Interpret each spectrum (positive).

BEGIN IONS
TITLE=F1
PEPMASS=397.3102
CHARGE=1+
397.3102 100 C27H41O2+ precursor
379.2982 21
271.2054 7 C19H27O+
255.2113 8 C19H27+
161.1328 8 C12H17+
159.1170 10 C12H15+
147.1170 7 C11H15+
145.1013 10 C11H13+
133.1013 8 C10H13+
119.0858 8 C9H11+
109.1015 17 C8H13+
107.0861 9 C8H11+
95.0860 12 C7H11+
81.0706 15 C6H9+
END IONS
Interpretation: Ion formula C27H41O2+; adduct and structure open. Likely class: Steroids and steroid derivatives. RT 5.3 min.

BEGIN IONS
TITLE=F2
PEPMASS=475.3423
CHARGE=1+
475.3393 2 C29H47O5+ precursor
457.3313 12 C29H45O4+
429.3363 23 C28H45O3+
219.1018 5 C13H15O3+
205.1229 3
179.0705 100 C10H11O3+
95.0863 2
END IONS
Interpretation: Ion formula C29H47O5+; adduct and structure open. A better scan would help confirm this. RT 7.6 min.

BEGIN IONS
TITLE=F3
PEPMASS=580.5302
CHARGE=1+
580.5305 11 C36H70NO4+ precursor
562.5200 100 C36H68NO3+
544.5105 12 C36H66NO2+
318.3006 14 C18H40NO3+
300.2898 39 C18H38NO2+
293.2493 5
282.2789 51 C18H36NO+
265.2525 11 C18H33O+
264.2687 51 C18H34N+
252.2680 5
109.1014 9 C8H13+
95.0858 10 C7H11+
93.0706 5 C7H9+
81.0705 15 C6H9+
END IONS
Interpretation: A weak lead: Cer 36:2;O3, C36H69NO4, [M+H]+. RT 8.9 min.

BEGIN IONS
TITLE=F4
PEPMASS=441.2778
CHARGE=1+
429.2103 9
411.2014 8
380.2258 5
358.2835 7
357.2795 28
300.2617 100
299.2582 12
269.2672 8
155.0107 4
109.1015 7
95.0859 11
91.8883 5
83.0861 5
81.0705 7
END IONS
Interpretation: Low-mass fragments fit 109.1015 C8H13+, 95.0859 C7H11+, 81.0705 C6H9+. RT 5.8 min.

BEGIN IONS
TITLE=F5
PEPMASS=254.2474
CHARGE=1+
254.2477 100 C16H32NO+ precursor
239.1790 5
236.2373 11 C16H30N+
224.2373 16 C15H30N+
213.0931 7
212.1245 2
136.9840 3
135.0441 3
109.1018 5 C8H13+
107.0503 3
97.1018 4 C7H13+
95.0863 6 C7H11+
81.0707 6 C6H9+
79.0549 3 C6H7+
END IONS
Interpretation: Ion formula C16H32NO+; adduct and structure open. A better scan would help confirm this. RT 5.0 min.

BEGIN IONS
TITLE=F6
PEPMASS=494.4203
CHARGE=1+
449.3629 100 C28H49O4+
431.3526 36 C28H47O3+
413.3430 8 C28H45O2+
403.3570 38 C27H47O2+
389.3417 5 C26H45O2+
319.3025 5
301.2917 4
163.0763 10 C10H11O2+
125.0603 8 C7H9O2+
113.0602 7 C6H9O2+
109.1018 7 C8H13+
99.0450 8 C5H7O2+
95.0864 7 C7H11+
81.0708 6 C6H9+
END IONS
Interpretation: Best ion formula, uncertain: C30H56NO4+. RT 8.4 min.

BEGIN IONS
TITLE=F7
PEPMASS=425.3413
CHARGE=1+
257.2266 4 C19H29+
215.1792 5 C16H23+
205.1223 9 C13H17O2+
189.1636 4
165.0911 100 C10H13O2+
161.1324 5 C12H17+
149.1330 5 C11H17+
147.1167 4 C11H15+
135.1169 7
123.1171 6 C9H15+
119.0858 4
109.1015 8 C8H13+
95.0860 12 C7H11+
81.0704 9 C6H9+
END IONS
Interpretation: Tentatively alpha-Tocotrienol, CC(C)=CCCC(C)=CCCC(C)=CCCC1(C)CCc2c(C)c(O)c(C)c(C)c2O1 (C29H44O2, [M+H]+). Likely class: Prenol lipids. RT 6.8 min.
Structure candidates for C29H44O2 [M+H]+, most likely first: alpha-Tocotrienol, CC(C)=CCCC(C)=CCCC(C)=CCCC1(C)CCc2c(C)c(O)c(C)c(C)c2O1, p=0.62; C=CC(=C(C)CCC=C(C)CCCC(C)C)C1(C)CCc2c(C)c(O)c(C)c(C)c2O1, p=0.03; not listed, p=0.35

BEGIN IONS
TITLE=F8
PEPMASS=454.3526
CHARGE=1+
454.3505 4 C26H48NO5+ precursor
413.2664 48
409.2955 5 C24H41O5+
391.2855 5 C24H39O4+
373.2735 39 C24H37O3+
355.2633 100 C24H35O2+
355.2189 5
337.2548 3
213.1634 3
167.1074 3
142.9384 3
121.1013 4
95.0860 3
81.0706 4
END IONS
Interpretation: Best ion formula, uncertain: C26H48NO5+. RT 5.3 min.
Structure candidates for C26H44O5 [M+NH4]+, most likely first: CCOC1CCC2(C)C(C1)CC(O)C1C2CC(O)C2(C)C(C(C)CCC(=O)O)CCC12, p=0.07; CCOC(=O)CCC(C)C1CCC2C3C(O)CC4CC(O)CCC4(C)C3CC(O)C12C, p=0.06; COC1CCC2(C)C(C1)CC(OC)C1C2CC(O)C2(C)C(C(C)CCC(=O)O)CCC12, p=0.03; CCOC1CC2CC(O)CCC2(C)C2CC(O)C3(C)C(C(C)CCC(=O)O)CCC3C12, p=0.03; not listed, p=0.81

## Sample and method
Species: Mus musculus
Mass spectrometer: Q Exactive
This injection: extract: methanol-water (4:1); health: healthy; time: day 12; treatment: iron-supplemented diet (0.6% Fe); method: C18 reverse phase, ESI positive, Q Exactive, microflow; material: feces; diet phase: returned to normal diet
Study: 09182020 Mouse diet study microflow
Keywords: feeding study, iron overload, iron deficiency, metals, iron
